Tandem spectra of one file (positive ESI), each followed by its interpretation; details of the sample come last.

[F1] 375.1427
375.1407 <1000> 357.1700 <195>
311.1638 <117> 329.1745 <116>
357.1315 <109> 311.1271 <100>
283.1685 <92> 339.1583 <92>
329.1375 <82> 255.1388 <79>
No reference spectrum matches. No formula scored well. Neutral losses: H2O to 357.1315, CH2O2 to 329.1375, CH2O2 + H2O to 311.1271. It comes off at 359 s.

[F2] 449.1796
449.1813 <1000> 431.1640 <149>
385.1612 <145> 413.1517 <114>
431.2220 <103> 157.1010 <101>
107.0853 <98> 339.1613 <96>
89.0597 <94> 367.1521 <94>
Ion formula C23H29O9+; adduct and structure open. A better scan would help confirm this. It comes off at 361 s.
Peak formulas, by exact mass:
- 89.0597 C4H9O2+
- 107.0853 C8H11+
- 157.1010 C12H13+
- 449.1813 C23H29O9+ (precursor)

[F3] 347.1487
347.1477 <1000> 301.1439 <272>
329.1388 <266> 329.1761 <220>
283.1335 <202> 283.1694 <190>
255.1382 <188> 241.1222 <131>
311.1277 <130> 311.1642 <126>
C19H23O6+; most likely C19H22O6 as [M+H]+. No structure assigned. It comes off at 363 s.
Peak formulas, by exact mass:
- 241.1222 C16H17O2+
- 255.1382 C17H19O2+ (loss of C2H4O4)
- 283.1335 C18H19O3+ (loss of CH2O2 + H2O)
- 301.1439 C18H21O4+ (loss of CH2O2)
- 311.1277 C19H19O4+ (loss of 2 H2O)
- 329.1388 C19H21O5+ (loss of H2O)
- 347.1477 C19H23O6+ (precursor)
Candidates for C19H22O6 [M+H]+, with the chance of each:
- 17% Gibberellic acid, C=C1CC23CC1(O)CCC2C12C=CC(O)C(C)(C(=O)O1)C2C3C(=O)O
- 6% Ponalactone A, CC(C)C1OC(=O)C=C2C1=CC1OC(=O)C3(C)C(O)C4OC4C2(C)C13
- 77% something else

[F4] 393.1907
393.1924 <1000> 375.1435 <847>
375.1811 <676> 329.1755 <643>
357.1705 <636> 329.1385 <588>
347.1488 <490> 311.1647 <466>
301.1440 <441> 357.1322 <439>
C21H29O7+; most likely C21H28O7 as [M+H]+. No structure assigned. It comes off at 365 s.
Peak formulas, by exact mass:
- 301.1440 C18H21O4+ (loss of C3H8O3)
- 311.1647 C20H23O3+ (loss of CH6O4)
- 329.1385 C19H21O5+ (loss of C2H8O2)
- 329.1755 C20H25O4+ (loss of CH2O2 + H2O)
- 347.1488 C19H23O6+ (loss of C2H6O)
- 357.1705 C21H25O5+ (loss of 2 H2O)
- 375.1811 C21H27O6+ (loss of H2O)
- 393.1924 C21H29O7+ (precursor)

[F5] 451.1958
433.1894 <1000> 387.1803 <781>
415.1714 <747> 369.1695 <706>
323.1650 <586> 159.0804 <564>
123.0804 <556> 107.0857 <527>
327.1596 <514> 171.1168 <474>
C23H31O9+; most likely C23H30O9 as [M+H]+. No structure assigned. It comes off at 370 s.
Peak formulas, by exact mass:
- 107.0857 C8H11+
- 123.0804 C8H11O+
- 159.0804 C11H11O+
- 171.1168 C13H15+
- 323.1650 C21H23O3+
- 327.1596 C20H23O4+
- 369.1695 C22H25O5+ (loss of CH6O4)
- 387.1803 C22H27O6+ (loss of CH2O2 + H2O)

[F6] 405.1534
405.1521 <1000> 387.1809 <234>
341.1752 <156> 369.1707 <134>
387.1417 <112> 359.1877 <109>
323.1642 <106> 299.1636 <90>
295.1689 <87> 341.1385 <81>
Likely calcium adduct ion: CaC15H29N2O8+. It comes off at 372 s.

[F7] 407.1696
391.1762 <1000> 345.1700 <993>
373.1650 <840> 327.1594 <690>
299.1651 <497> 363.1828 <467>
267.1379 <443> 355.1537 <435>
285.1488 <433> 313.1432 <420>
Best ion formula, uncertain: C21H27O8+. It comes off at 373 s.
Peak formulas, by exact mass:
- 267.1379 C18H19O2+
- 285.1488 C18H21O3+
- 299.1651 C19H23O3+
- 313.1432 C19H21O4+ (loss of C2H6O4)
- 327.1594 C20H23O4+ (loss of CH4O4)
- 345.1700 C20H25O5+ (loss of CH2O3)

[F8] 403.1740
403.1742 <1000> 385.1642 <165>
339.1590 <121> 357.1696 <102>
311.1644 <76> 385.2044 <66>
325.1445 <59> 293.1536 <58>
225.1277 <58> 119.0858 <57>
Best ion formula, uncertain: C22H27O7+. A better scan would help confirm this. It comes off at 373 s.
Peak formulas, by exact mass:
- 119.0858 C9H11+
- 225.1277 C16H17O+
- 293.1536 C20H21O2+
- 311.1644 C20H23O3+ (loss of C2H4O4)
- 325.1445 C20H21O4+ (loss of C2H6O3)
- 339.1590 C21H23O4+ (loss of CH2O2 + H2O)
- 357.1696 C21H25O5+ (loss of CH2O2)
- 385.1642 C22H25O6+ (loss of H2O)
- 403.1742 C22H27O7+ (precursor)

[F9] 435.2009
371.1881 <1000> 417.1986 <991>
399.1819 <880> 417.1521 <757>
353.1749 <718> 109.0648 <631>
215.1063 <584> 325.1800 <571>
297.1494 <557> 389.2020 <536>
C23H31O8+; most likely C23H30O8 as [M+H]+. No structure assigned. A better scan would help confirm this. It comes off at 376 s.
Peak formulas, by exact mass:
- 109.0648 C7H9O+
- 215.1063 C14H15O2+
- 297.1494 C19H21O3+
- 325.1800 C21H25O3+
- 353.1749 C22H25O4+ (loss of CH6O4)
- 399.1819 C23H27O6+ (loss of 2 H2O)

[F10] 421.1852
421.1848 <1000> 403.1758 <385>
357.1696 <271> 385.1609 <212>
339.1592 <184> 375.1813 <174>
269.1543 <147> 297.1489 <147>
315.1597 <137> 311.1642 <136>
C22H29O8+; most likely C22H28O8 as [M+H]+. No structure assigned. It comes off at 378 s.
Peak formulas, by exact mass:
- 269.1543 C18H21O2+
- 297.1489 C19H21O3+
- 311.1642 C20H23O3+
- 315.1597 C19H23O4+
- 339.1592 C21H23O4+ (loss of CH6O4)
- 357.1696 C21H25O5+ (loss of CH2O2 + H2O)
- 375.1813 C21H27O6+ (loss of CH2O2)
- 403.1758 C22H27O7+ (loss of H2O)
- 421.1848 C22H29O8+ (precursor)
Candidates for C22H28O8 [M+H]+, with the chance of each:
- 10% CC1CC12C(=O)C1=C(C(=O)C2O)C2(C)CCCC(C)(CC(=O)O)C2C(O)C1OC=O
- 90% something else

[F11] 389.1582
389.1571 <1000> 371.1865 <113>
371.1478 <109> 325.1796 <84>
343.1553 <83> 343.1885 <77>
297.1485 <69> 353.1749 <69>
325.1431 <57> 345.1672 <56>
Best ion formula, uncertain: C19H26NaO7+. It comes off at 383 s.
Peak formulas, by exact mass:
- 297.1485 C19H21O3+ (loss of H5NaO4)
- 345.1672 C18H26NaO5+ (loss of CO2)
- 371.1478 C19H24NaO6+ (loss of H2O)
- 389.1571 C19H26NaO7+ (precursor)

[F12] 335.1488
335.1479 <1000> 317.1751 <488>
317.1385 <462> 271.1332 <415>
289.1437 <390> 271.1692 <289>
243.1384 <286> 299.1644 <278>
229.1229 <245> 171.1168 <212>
C18H23O6+; most likely C18H22O6 as [M+H]+. No structure assigned. It comes off at 384 s.
Peak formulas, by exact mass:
- 171.1168 C13H15+
- 229.1229 C15H17O2+
- 243.1384 C16H19O2+ (loss of C2H4O4)
- 271.1332 C17H19O3+ (loss of CH2O2 + H2O)
- 289.1437 C17H21O4+ (loss of CH2O2)
- 317.1385 C18H21O5+ (loss of H2O)
- 335.1479 C18H23O6+ (precursor)

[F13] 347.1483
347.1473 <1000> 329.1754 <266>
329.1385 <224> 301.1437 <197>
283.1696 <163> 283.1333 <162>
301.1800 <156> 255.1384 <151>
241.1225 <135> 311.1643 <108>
C19H23O6+; most likely C19H22O6 as [M+H]+. No structure assigned. It comes off at 387 s.
Peak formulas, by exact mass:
- 241.1225 C16H17O2+
- 255.1384 C17H19O2+ (loss of C2H4O4)
- 283.1333 C18H19O3+ (loss of CH2O2 + H2O)
- 301.1437 C18H21O4+ (loss of CH2O2)
- 329.1385 C19H21O5+ (loss of H2O)
- 347.1473 C19H23O6+ (precursor)

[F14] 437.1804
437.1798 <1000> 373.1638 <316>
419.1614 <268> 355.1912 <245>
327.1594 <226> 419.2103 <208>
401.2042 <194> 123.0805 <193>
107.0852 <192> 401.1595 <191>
Best ion formula, uncertain: C22H29O9+. It comes off at 394 s.
Peak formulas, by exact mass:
- 107.0852 C8H11+
- 123.0805 C8H11O+
- 327.1594 C20H23O4+
- 373.1638 C21H25O6+ (loss of CH2O2 + H2O)
- 401.1595 C22H25O7+ (loss of 2 H2O)
- 437.1798 C22H29O9+ (precursor)
Candidates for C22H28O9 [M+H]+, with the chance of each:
- 15% holocanthone, CC(=O)OC1C(=O)OC2CC3C(C)=CC(=O)C(O)C3(C)C3C4(O)OCC23C1C(C)C4O
- 85% something else

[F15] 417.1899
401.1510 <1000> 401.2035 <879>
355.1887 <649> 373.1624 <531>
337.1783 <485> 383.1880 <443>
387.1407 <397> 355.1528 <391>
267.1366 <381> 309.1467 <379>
Ion formula C23H29O7+; adduct and structure open. A better scan would help confirm this. It comes off at 398 s.

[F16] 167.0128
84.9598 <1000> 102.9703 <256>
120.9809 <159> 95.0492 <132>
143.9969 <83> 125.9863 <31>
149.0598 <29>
Likely inorganic or metal-containing ion. It comes off at 402 s.

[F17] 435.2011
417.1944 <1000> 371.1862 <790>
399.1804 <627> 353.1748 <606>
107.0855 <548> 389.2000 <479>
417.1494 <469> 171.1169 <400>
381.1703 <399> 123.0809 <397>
C23H31O8+; most likely C23H30O8 as [M+H]+. No structure assigned. It comes off at 402 s.
Peak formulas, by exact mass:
- 107.0855 C8H11+
- 123.0809 C8H11O+
- 171.1169 C13H15+
- 353.1748 C22H25O4+ (loss of CH6O4)
- 371.1862 C22H27O5+ (loss of CH2O2 + H2O)
- 381.1703 C23H25O5+ (loss of 3 H2O)
- 399.1804 C23H27O6+ (loss of 2 H2O)

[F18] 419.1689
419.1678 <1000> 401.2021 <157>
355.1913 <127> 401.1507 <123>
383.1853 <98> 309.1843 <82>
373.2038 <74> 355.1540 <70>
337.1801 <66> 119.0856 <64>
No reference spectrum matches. No formula scored well. Neutral losses: CH2O2 + H2O to 355.1540. Fragments with one fitting formula: 119.0856 C9H11+. It comes off at 403 s.

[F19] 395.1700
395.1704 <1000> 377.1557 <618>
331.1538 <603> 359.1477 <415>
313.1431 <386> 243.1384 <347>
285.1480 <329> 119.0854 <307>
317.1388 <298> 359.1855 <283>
C20H27O8+; most likely C20H26O8 as [M+H]+. No structure assigned. It comes off at 405 s.
Peak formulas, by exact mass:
- 119.0854 C9H11+
- 243.1384 C16H19O2+
- 285.1480 C18H21O3+
- 313.1431 C19H21O4+ (loss of CH6O4)
- 317.1388 C18H21O5+ (loss of C2H6O3)
- 331.1538 C19H23O5+ (loss of CH2O2 + H2O)
- 395.1704 C20H27O8+ (precursor)

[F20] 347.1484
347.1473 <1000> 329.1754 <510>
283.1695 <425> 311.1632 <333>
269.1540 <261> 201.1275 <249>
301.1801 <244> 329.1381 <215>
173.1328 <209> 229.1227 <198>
C19H23O6+; most likely C19H22O6 as [M+H]+. No structure assigned. It comes off at 408 s.
Peak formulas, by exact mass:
- 173.1328 C13H17+
- 201.1275 C14H17O+
- 229.1227 C15H17O2+
- 269.1540 C18H21O2+ (loss of CH2O4)
- 329.1381 C19H21O5+ (loss of H2O)
- 347.1473 C19H23O6+ (precursor)

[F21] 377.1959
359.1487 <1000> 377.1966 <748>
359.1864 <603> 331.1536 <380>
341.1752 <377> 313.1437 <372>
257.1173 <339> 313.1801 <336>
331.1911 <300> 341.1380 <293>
C21H29O6+; most likely C21H28O6 as [M+H]+. No structure assigned. It comes off at 415 s.
Peak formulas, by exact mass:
- 257.1173 C16H17O3+
- 313.1437 C19H21O4+ (loss of C2H8O2)
- 313.1801 C20H25O3+ (loss of CH2O2 + H2O)
- 331.1536 C19H23O5+ (loss of C2H6O)
- 331.1911 C20H27O4+ (loss of CH2O2)
- 341.1752 C21H25O4+ (loss of 2 H2O)
- 359.1864 C21H27O5+ (loss of H2O)
- 377.1966 C21H29O6+ (precursor)

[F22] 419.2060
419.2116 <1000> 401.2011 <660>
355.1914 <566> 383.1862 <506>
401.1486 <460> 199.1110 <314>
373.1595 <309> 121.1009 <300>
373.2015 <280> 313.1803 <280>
Ion formula C23H31O7+; adduct and structure open. It comes off at 420 s.
Peak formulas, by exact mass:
- 121.1009 C9H13+
- 199.1110 C14H15O+
- 313.1803 C20H25O3+
- 355.1914 C22H27O4+ (loss of CH2O2 + H2O)
- 373.2015 C22H29O5+ (loss of CH2O2)
- 383.1862 C23H27O5+ (loss of 2 H2O)
- 419.2116 C23H31O7+ (precursor)

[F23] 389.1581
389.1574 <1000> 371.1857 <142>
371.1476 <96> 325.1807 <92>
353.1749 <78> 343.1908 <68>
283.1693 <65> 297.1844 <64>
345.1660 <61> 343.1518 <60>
Best ion formula, uncertain: C19H26NaO7+. It comes off at 421 s.
Peak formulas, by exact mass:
- 343.1518 C18H24NaO5+ (loss of CH2O2)
- 371.1476 C19H24NaO6+ (loss of H2O)
- 389.1574 C19H26NaO7+ (precursor)

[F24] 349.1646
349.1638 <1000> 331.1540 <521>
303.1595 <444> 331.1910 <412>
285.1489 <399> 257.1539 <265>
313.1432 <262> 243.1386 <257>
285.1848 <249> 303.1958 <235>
C19H25O6+; most likely C19H24O6 as [M+H]+. No structure assigned. It comes off at 423 s.
Peak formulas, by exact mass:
- 243.1386 C16H19O2+
- 257.1539 C17H21O2+ (loss of C2H4O4)
- 285.1489 C18H21O3+ (loss of CH2O2 + H2O)
- 303.1595 C18H23O4+ (loss of CH2O2)
- 313.1432 C19H21O4+ (loss of 2 H2O)
- 331.1540 C19H23O5+ (loss of H2O)
- 349.1638 C19H25O6+ (precursor)

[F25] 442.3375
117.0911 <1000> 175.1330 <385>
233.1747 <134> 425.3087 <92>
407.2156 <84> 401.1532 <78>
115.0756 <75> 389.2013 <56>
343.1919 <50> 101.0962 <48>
[M+NH4]+ of C21H44O8, probably PPG (7), CC(O)COC(C)COC(C)COC(C)COC(C)COC(C)COC(C)CO. It comes off at 426 s.
Peak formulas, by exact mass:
- 101.0962 C6H13O+
- 115.0756 C6H11O2+
- 117.0911 C6H13O2+
- 175.1330 C9H19O3+
- 233.1747 C12H25O4+
Candidates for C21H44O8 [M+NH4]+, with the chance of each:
- 72% PPG (7), CC(O)COC(C)COC(C)COC(C)COC(C)COC(C)COC(C)CO
- 4% CC(O)COCC(C)OCC(C)OCC(C)OCC(C)OCC(C)OCC(C)O
- 24% something else

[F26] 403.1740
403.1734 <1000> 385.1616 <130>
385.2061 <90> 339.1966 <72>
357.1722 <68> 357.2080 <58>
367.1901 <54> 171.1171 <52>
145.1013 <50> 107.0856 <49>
Best ion formula, uncertain: C22H27O7+. A better scan would help confirm this. It comes off at 427 s.
Peak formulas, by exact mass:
- 107.0856 C8H11+
- 145.1013 C11H13+
- 171.1171 C13H15+
- 403.1734 C22H27O7+ (precursor)

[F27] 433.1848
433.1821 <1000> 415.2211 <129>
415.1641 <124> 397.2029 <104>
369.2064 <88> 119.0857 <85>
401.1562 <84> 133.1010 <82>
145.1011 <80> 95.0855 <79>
Likely metal adduct ion. It comes off at 432 s.

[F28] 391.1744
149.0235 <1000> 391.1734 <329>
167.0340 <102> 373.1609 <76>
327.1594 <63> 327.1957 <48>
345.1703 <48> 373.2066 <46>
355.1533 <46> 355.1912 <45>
C21H27O7+; most likely C21H26O7 as [M+H]+. No structure assigned. It comes off at 436 s.
Peak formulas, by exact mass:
- 149.0235 C8H5O3+
- 167.0340 C8H7O4+
- 327.1594 C20H23O4+ (loss of CH2O2 + H2O)
- 345.1703 C20H25O5+ (loss of CH2O2)
- 355.1533 C21H23O5+ (loss of 2 H2O)
- 391.1734 C21H27O7+ (precursor)

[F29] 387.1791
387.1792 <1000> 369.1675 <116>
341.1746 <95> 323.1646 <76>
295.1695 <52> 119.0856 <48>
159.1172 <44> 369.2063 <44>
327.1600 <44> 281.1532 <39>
Best ion formula, uncertain: C22H27O6+. A better scan would help confirm this. It comes off at 437 s.
Peak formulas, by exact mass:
- 119.0856 C9H11+
- 159.1172 C12H15+
- 281.1532 C19H21O2+
- 295.1695 C20H23O2+ (loss of C2H4O4)
- 323.1646 C21H23O3+ (loss of CH2O2 + H2O)
- 327.1600 C20H23O4+ (loss of C2H4O2)
- 341.1746 C21H25O4+ (loss of CH2O2)
- 387.1792 C22H27O6+ (precursor)

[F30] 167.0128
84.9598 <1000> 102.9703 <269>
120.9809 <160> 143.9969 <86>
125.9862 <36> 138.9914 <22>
Likely inorganic or metal-containing ion. It comes off at 439 s.

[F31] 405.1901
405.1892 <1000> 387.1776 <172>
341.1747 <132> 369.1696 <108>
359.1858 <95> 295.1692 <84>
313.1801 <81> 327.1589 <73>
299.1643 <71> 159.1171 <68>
C22H29O7+; most likely C22H28O7 as [M+H]+. No structure assigned. It comes off at 439 s.
Peak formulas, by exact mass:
- 159.1171 C12H15+
- 295.1692 C20H23O2+
- 299.1643 C19H23O3+
- 313.1801 C20H25O3+ (loss of C2H4O4)
- 327.1589 C20H23O4+ (loss of C2H6O3)
- 341.1747 C21H25O4+ (loss of CH2O2 + H2O)
- 359.1858 C21H27O5+ (loss of CH2O2)
- 369.1696 C22H25O5+ (loss of 2 H2O)
- 405.1892 C22H29O7+ (precursor)

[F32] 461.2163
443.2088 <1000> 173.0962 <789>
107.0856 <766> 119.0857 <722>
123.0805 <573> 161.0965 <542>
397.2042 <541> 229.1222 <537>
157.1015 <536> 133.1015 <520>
Best ion formula, uncertain: C25H33O8+. It comes off at 439 s.
Peak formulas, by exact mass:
- 107.0856 C8H11+
- 119.0857 C9H11+
- 123.0805 C8H11O+
- 133.1015 C10H13+
- 157.1015 C12H13+
- 161.0965 C11H13O+
- 173.0962 C12H13O+
- 229.1222 C15H17O2+

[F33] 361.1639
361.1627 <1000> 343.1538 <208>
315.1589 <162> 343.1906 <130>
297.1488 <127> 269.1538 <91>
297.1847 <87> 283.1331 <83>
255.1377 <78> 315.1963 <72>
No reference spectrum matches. No formula scored well. Neutral losses: H2O to 343.1538, CH2O2 to 315.1589, CH2O2 + H2O to 297.1488. It comes off at 442 s.

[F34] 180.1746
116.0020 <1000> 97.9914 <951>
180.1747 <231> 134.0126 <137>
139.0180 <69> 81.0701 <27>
Ion formula C12H22N+; adduct and structure open. A better scan would help confirm this. Some main peaks are unassigned, so the spectrum may be mixed. It comes off at 445 s.

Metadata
Source given for the study: environmental samples
Acquired on: Q Exactive
Method: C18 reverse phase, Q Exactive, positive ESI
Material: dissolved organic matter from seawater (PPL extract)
Extract: solid phase extraction (PPL), methanol
Study: Lab ETNP 2017 and 2018
Repository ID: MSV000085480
